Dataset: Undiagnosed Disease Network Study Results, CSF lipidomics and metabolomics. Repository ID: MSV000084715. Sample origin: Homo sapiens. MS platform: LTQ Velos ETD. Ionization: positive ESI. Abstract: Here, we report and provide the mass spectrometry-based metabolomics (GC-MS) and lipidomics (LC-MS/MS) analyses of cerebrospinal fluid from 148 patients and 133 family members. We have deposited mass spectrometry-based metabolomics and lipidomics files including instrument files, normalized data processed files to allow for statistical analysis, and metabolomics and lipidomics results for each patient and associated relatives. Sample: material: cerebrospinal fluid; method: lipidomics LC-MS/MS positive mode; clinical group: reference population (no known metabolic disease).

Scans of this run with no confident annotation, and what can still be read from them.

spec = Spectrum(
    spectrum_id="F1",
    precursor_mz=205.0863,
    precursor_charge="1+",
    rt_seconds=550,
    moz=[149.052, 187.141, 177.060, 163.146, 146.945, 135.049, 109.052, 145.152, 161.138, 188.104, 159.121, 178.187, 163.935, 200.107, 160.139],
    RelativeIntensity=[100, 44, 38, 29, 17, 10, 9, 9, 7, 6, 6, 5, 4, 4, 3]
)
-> Best ion formula, uncertain: C12H13O3+. This scan alone may not settle the call. Some main peaks are unassigned, so the spectrum may be mixed.

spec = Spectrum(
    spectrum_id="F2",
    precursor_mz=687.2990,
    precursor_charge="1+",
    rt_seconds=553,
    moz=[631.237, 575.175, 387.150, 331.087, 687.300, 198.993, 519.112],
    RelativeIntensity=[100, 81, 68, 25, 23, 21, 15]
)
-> Losses from the precursor: C4H8 to 631.237. Formula candidates: C29H52O16P+, score 0.19.

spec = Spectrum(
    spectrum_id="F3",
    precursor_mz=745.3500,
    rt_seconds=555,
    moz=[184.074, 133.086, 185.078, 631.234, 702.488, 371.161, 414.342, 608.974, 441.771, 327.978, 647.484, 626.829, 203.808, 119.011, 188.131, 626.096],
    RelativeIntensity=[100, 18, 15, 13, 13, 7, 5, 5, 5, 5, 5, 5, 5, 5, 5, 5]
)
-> Not annotated.

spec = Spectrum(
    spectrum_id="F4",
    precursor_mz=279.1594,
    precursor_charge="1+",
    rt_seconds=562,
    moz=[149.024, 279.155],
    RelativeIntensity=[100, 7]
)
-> C16H23O4+; most likely C16H22O4 as [M+H]+. No structure assigned.
Assigned peaks: 149.024 C8H5O3+
Structure candidates for C16H22O4 [M+H]+, most likely first: Dibutyl phthalate, CCCCOC(=O)c1ccccc1C(=O)OCCCC 0.34; Diisobutyl phthalate, CC(C)COC(=O)c1ccccc1C(=O)OCC(C)C 0.05; Octyl hydrogen phthalate, CCCCCCCCOC(=O)c1ccccc1C(=O)O 0.05; not listed 0.56

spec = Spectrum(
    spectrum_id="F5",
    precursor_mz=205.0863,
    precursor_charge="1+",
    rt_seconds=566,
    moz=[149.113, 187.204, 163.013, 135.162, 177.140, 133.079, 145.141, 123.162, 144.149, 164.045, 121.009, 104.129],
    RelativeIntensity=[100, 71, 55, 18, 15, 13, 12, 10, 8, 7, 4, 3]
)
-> Best ion formula, uncertain: C12H13O3+. This scan alone may not settle the call. Some main peaks are unassigned, so the spectrum may be mixed.

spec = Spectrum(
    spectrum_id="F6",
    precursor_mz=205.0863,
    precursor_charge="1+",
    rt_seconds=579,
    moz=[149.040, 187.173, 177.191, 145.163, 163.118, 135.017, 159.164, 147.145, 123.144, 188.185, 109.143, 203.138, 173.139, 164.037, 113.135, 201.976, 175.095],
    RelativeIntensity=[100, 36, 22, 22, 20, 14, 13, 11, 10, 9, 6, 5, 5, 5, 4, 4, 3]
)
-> Best ion formula, uncertain: C12H13O3+. This scan alone may not settle the call. Some main peaks are unassigned, so the spectrum may be mixed.

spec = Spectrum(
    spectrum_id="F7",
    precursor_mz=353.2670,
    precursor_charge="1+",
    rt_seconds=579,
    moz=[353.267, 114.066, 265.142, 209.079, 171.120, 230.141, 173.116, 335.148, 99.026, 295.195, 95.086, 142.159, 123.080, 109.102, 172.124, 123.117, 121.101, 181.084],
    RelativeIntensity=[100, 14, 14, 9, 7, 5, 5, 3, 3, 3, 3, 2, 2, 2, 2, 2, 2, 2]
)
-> Best ion formula, uncertain: C19H38NaO4+. Another ion of the same compound would help confirm this.

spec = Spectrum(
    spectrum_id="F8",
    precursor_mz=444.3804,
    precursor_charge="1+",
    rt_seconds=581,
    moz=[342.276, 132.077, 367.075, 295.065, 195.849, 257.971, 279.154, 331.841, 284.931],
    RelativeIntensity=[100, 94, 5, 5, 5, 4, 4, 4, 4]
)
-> Best ion formula, uncertain: C24H50N3O4+. This scan alone may not settle the call.
Assigned peaks: 132.077 C4H10N3O2+; 342.276 C18H36N3O3+
